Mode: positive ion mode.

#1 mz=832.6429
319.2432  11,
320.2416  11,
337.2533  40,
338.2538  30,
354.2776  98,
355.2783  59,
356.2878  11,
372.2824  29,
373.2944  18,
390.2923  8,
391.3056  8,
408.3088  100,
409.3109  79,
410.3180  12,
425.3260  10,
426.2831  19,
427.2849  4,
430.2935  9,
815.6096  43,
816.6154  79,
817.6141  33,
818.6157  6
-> Best ion formula, uncertain: C48H86N3O8+. Another ion of the same compound would help confirm this. Estimated probability 0.81. Elutes at 867 s.
Peak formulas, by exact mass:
- 815.6096 = C48H83N2O8+ loss of NH3
- 425.3260 = C25H45O5+
- 373.2944 = C21H41O5+
- 372.2824 = C19H38N3O4+
- 356.2878 = C19H38N3O3+
- 320.2416 = C16H34NO5+

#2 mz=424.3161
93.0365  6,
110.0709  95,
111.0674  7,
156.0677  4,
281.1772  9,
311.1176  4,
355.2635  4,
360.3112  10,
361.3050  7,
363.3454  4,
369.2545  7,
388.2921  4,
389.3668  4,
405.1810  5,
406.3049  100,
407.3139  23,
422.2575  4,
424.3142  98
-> Best ion formula, uncertain: C23H42N3O4+. Estimated probability 0.58. Elutes at 846 s.
Peak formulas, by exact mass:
- 424.3142 = C23H42N3O4+ (precursor)
- 406.3049 = C23H40N3O3+ loss of H2O
- 388.2921 = C23H38N3O2+ loss of 2 H2O
- 110.0709 = C5H8N3+
Possible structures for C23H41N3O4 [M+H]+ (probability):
- CCCCCCCCCCCCCCC(O)CC(=O)NC(Cc1cnc[nH]1)C(=O)O (in silico): 0.20
- not listed: 0.80

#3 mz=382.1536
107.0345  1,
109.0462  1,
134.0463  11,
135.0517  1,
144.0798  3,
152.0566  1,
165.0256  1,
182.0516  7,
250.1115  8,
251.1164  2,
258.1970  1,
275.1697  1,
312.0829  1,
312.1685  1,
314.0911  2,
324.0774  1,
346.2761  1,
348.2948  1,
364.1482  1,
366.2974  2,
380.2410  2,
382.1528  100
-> [M+H]+ of C16H23N5O4S; best candidate, uncertain: CSc1nc(NCC=C(C)C)c2ncn(C3OC(CO)C(O)C3O)c2n1. Likely class: Purine nucleosides. Estimated probability 0.69. Elutes at 824 s.
Peak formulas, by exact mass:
- 382.1528 = C16H24N5O4S+ (precursor)
- 324.0774 = C12H14N5O4S+ loss of C4H10
- 314.0911 = C11H16N5O4S+ loss of C5H8
- 312.1685 = C13H22N5O4+ loss of C3H2S
- 250.1115 = C11H16N5S+
- 152.0566 = C5H6N5O+
- 144.0798 = C10H10N+
- 134.0463 = C5H4N5+
Possible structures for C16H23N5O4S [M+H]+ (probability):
- CSc1nc(NCC=C(C)C)c2ncn(C3OC(CO)C(O)C3O)c2n1: 0.69
- not listed: 0.31

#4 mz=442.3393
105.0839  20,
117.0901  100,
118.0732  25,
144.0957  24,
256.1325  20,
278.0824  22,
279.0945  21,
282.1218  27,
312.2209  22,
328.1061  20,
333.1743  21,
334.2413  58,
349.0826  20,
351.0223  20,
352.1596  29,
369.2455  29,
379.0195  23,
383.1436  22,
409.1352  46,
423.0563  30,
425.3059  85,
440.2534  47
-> Best ion formula, uncertain: C21H48NO8+. This scan alone may not settle the call. Some main peaks are unassigned, so the spectrum may be mixed. Elutes at 857 s.

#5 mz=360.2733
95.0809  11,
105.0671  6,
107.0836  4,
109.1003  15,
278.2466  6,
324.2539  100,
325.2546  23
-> Ion C19H38NO5+, likely [M+H]+ of C19H37NO5; structure open. Estimated probability 0.74. Elutes at 852 s.
Peak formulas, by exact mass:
- 324.2539 = C19H34NO3+ loss of 2 H2O
- 278.2466 = C18H32NO+ loss of CH6O4
- 109.1003 = C8H13+
- 107.0836 = C8H11+

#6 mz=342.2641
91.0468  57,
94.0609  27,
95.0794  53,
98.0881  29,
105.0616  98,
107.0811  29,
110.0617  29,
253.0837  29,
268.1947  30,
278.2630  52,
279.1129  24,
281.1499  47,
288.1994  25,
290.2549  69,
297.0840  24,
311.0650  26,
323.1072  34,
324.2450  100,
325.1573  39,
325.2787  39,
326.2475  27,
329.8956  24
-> Best ion formula, uncertain: C19H36NO4+. Another ion of the same compound would help confirm this. Some main peaks are unassigned, so the spectrum may be mixed. Elutes at 853 s.

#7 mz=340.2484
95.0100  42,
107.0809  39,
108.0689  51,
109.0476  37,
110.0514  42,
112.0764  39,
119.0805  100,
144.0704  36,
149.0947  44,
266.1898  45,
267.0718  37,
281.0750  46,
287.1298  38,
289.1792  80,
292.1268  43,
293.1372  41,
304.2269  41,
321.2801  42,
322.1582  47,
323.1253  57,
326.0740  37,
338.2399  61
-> Losses from the precursor: 2 H2O to 304.2269. Elutes at 891 s.

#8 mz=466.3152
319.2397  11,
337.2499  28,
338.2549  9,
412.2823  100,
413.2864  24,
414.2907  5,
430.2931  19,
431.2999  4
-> [M+H]+ of C26H43NO6; best candidate, uncertain: glycocholic acid, CC(CCC(=O)NCC(=O)O)C1CCC2C3C(O)CC4CC(O)CCC4(C)C3CC(O)C12C. Likely class: Steroids and steroid derivatives. Estimated probability 0.52. Elutes at 858 s.
Peak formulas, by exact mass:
- 430.2931 = C26H40NO4+ loss of 2 H2O
- 412.2823 = C26H38NO3+ loss of 3 H2O
- 337.2499 = C24H33O+
- 319.2397 = C24H31+
Possible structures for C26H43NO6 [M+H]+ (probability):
- glycocholic acid, CC(CCC(=O)NCC(=O)O)C1CCC2C3C(O)CC4CC(O)CCC4(C)C3CC(O)C12C: 0.52
- CC(CCC(=O)NCC(=O)O)C1CCC2C3(O)CCC4CC(O)CCC4(C)C3CC(O)C12C: 0.12
- not listed: 0.36

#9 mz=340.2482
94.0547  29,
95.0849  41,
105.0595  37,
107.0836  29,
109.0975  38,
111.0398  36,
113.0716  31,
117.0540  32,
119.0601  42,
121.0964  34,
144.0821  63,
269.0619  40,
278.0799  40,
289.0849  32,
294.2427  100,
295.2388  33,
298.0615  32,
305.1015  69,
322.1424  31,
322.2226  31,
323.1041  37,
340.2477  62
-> Best ion formula, uncertain: C19H34NO4+. Some main peaks are unassigned, so the spectrum may be mixed. Elutes at 843 s.

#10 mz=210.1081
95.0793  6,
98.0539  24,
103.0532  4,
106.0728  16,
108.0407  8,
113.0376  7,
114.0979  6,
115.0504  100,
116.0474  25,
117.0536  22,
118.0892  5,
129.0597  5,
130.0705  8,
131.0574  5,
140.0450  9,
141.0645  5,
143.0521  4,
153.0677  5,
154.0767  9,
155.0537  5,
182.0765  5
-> Formula candidates: C6H16N3O5+, score 0.53. If right, neutral C6H15N3O5, [M+H]+. Assuming C6H16N3O5+: fragment formulas: 182.0765 C4H12N3O5+, 140.0450 C5H6N3O2+, 115.0504 C4H7N2O2+. Elutes at 871 s.

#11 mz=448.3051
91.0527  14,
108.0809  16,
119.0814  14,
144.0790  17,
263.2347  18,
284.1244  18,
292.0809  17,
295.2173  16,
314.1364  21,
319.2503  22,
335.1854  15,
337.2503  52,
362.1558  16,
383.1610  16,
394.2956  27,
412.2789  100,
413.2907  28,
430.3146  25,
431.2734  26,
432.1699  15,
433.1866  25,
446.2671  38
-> Tentatively glycocholic acid, CC(CCC(=O)NCC(=O)O)C1CCC2C3C(O)CC4CC(O)CCC4(C)C3CC(O)C12C or a related isomer (C26H43NO6, [M+H-H2O]+). Elutes at 863 s.

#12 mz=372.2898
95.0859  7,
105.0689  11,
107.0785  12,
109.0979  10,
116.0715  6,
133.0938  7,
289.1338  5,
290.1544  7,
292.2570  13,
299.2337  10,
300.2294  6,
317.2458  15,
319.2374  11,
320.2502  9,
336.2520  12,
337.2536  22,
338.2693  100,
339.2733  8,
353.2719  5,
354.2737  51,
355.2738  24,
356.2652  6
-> Composition C24H38NO2+; not identified further. This scan alone may not settle the call. Some main peaks are unassigned, so the spectrum may be mixed. Elutes at 868 s.

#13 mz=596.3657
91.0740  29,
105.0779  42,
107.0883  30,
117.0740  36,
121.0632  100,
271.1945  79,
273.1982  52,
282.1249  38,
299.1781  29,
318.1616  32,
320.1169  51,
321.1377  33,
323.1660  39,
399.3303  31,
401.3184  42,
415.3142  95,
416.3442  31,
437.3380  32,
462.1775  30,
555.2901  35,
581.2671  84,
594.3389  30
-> By mass alone: 91.0740 C4H11O2+. Elutes at 829 s.

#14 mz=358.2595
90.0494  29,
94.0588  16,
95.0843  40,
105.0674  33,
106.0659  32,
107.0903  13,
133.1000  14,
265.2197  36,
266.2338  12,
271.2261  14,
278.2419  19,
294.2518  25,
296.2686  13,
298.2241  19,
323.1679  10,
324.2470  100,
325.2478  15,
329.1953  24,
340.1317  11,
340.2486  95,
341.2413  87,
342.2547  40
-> Best ion formula, uncertain: C19H36NO5+. Some main peaks are unassigned, so the spectrum may be mixed. Elutes at 886 s.

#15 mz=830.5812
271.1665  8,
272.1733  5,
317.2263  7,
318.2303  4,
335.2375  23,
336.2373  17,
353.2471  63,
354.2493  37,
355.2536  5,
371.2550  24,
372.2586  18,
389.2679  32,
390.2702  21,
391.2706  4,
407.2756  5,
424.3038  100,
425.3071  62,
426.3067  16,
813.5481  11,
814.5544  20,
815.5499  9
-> Best ion formula, uncertain: C48H80NO10+. Another ion of the same compound would help confirm this. Estimated probability 0.54. Elutes at 900 s.
Peak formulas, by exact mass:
- 813.5481 = C48H77O10+ loss of NH3
- 424.3038 = C24H42NO5+
- 389.2679 = C24H37O4+
- 371.2550 = C24H35O3+
- 354.2493 = C16H36NO7+
- 353.2471 = C24H33O2+
- 336.2373 = C16H34NO6+
- 317.2263 = C24H29+
- 271.1665 = C18H23O2+

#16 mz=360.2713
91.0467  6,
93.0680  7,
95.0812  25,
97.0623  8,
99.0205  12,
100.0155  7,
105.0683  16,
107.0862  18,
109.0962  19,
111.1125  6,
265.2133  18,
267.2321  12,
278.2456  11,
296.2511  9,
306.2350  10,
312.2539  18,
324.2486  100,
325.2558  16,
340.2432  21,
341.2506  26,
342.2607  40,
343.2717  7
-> Best ion formula, uncertain: C19H38NO5+. This scan alone may not settle the call. Estimated probability 0.62. Elutes at 890 s.
Peak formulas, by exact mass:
- 342.2607 = C19H36NO4+ loss of H2O
- 324.2486 = C19H34NO3+ loss of 2 H2O
- 312.2539 = C18H34NO3+ loss of CH4O2
- 278.2456 = C18H32NO+ loss of CH6O4
- 267.2321 = C17H31O2+ loss of C2H7NO3
- 265.2133 = C17H29O2+ loss of C2H9NO3
- 107.0862 = C8H11+
- 105.0683 = C8H9+
- 93.0680 = C7H9+

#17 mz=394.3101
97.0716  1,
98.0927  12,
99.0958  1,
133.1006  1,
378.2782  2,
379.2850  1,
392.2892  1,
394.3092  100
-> Ion C27H40NO+, likely [M+H]+ of C27H39NO; structure open. Elutes at 897 s.

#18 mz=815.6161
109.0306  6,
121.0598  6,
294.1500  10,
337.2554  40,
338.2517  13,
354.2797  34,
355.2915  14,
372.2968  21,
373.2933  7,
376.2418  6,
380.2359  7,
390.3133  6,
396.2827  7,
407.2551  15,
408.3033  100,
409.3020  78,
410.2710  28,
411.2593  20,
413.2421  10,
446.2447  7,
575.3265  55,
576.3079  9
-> Best ion formula, uncertain: C48H83N2O8+. This scan alone may not settle the call. Estimated probability 0.89. Elutes at 868 s.
Peak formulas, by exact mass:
- 575.3265 = C31H47N2O8+
- 446.2447 = C32H32NO+
- 409.3020 = C23H41N2O4+
- 390.3133 = C28H40N+
- 380.2359 = C28H30N+
- 373.2933 = C21H41O5+
- 355.2915 = C20H39N2O3+
- 354.2797 = C24H36NO+
- 338.2517 = C16H36NO6+
- 337.2554 = C17H37O6+
- 121.0598 = C3H9N2O3+
Possible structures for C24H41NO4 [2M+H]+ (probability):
- CC(CCC(N)=O)C1CCC2C3C(O)CC4CC(O)CCC4(C)C3CC(O)C12C: 0.30
- not listed: 0.70

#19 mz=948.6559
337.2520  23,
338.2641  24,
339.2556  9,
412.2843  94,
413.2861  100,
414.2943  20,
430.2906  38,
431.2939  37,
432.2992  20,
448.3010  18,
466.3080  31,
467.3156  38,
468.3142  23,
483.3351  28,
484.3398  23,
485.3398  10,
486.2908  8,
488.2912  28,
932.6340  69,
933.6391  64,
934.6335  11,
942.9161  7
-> [2M+NH4]+ of C26H43NO6; probably glycocholic acid, CC(CCC(=O)NCC(=O)O)C1CCC2C3C(O)CC4CC(O)CCC4(C)C3CC(O)C12C or a near isomer. Likely class: Steroids and steroid derivatives. Another ion of the same compound would help confirm this. Estimated probability 0.89. Elutes at 861 s.
Peak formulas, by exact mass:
- 934.6335 = C51H88N3O12+ loss of CH2
- 432.2992 = C28H38N3O+
- 337.2520 = C24H33O+

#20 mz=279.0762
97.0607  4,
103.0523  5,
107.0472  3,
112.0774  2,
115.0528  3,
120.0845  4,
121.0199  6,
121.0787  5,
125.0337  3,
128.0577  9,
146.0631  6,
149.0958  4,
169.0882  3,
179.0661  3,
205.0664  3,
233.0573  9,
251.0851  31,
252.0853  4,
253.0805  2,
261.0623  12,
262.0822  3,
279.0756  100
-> Best ion formula, uncertain: C16H11N2O3+. This scan alone may not settle the call. Elutes at 895 s.

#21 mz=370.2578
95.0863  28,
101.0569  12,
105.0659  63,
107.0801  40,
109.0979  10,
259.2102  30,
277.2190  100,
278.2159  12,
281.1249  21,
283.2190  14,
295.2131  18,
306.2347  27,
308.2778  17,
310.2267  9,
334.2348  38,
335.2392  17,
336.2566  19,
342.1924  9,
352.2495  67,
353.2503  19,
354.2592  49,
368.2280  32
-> Best ion formula, uncertain: C20H36NO5+. Elutes at 883 s.

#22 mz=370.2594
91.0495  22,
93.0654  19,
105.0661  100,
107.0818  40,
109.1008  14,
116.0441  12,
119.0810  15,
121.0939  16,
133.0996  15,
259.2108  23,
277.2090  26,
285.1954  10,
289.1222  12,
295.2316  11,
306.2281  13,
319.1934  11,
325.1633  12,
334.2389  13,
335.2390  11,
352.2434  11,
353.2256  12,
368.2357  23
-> Best ion formula, uncertain: C20H36NO5+. Some main peaks are unassigned, so the spectrum may be mixed. Elutes at 826 s.

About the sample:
Species: Bacillus
Instrument: micrOTOF-Q II
Material: bacterial culture extract
Setting: marine, Antarctica
Insecticidal activity class: C
Method: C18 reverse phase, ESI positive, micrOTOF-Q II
Medium: A1 liquid medium
Extract: ethyl acetate
Data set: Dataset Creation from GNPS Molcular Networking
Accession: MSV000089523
